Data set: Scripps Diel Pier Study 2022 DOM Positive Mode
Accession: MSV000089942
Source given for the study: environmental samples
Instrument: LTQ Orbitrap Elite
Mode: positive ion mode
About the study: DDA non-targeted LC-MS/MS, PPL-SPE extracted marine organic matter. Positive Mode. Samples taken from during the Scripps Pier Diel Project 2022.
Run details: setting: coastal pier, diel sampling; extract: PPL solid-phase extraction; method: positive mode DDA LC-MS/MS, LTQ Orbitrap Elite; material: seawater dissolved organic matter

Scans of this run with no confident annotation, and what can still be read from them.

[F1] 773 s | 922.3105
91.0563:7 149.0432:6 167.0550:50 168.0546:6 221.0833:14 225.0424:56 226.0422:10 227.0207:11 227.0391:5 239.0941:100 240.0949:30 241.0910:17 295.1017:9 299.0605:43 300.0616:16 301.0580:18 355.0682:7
Likely siloxane background ion.

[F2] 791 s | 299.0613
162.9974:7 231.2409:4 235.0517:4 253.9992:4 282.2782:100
Tentative composition C22H7N2+. May be an in-source fragment.

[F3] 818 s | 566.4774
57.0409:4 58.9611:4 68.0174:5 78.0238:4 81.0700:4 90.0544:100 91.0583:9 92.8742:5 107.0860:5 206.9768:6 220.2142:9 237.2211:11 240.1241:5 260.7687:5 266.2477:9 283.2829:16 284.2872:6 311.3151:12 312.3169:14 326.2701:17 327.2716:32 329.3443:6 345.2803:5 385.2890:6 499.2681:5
Tentative composition C34H64NO5+.
Peak assignments: 81.0700 C6H9+ | 90.0544 C3H8NO2+ | 107.0860 C8H11+ | 237.2211 C16H29O+ | 266.2477 C17H32NO+

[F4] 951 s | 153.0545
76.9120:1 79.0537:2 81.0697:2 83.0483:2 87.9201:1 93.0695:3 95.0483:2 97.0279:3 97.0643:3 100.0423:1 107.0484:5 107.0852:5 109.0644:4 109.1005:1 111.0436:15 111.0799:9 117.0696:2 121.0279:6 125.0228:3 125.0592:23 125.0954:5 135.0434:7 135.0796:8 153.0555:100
Losses from the precursor: H2O to 135.0434, CO to 125.0592, CH4O to 121.0279, C2H2O to 111.0436. Small ions: 125.0592 C7H9O2+, 125.0228 C6H5O3+, 111.0436 C6H7O2+, 109.0644 C7H9O+, 97.0643 C6H9O+, 97.0279 C5H5O2+, 93.0695 C7H9+, 81.0697 C6H9+, 79.0537 C6H7+. No formula scored well. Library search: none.
